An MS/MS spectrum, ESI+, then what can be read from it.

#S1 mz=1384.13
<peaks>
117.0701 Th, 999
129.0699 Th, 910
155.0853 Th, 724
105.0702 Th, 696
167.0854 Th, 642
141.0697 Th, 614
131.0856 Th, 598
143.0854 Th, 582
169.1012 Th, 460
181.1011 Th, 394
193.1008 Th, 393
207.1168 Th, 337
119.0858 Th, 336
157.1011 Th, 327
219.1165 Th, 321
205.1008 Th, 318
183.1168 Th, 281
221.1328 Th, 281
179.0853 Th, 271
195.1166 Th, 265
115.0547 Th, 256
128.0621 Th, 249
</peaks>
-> Small ions: 169.1012 C13H13+, 157.1011 C12H13+, 155.0853 C12H11+, 143.0854 C11H11+, 141.0697 C11H9+, 131.0856 C10H11+, 129.0699 C10H9+, 119.0858 C9H11+, 117.0701 C9H9+, 115.0547 C9H7+, 105.0702 C8H9+. No confident formula. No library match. Retention 7.7 min.

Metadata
Listed for the study as a whole: Homo sapiens, Felis catus
Acquired on: qExactive
Sample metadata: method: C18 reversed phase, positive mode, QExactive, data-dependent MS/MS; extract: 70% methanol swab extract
Project: Fermentation Festival Samples GNPS
Tags: Fermentation
Repository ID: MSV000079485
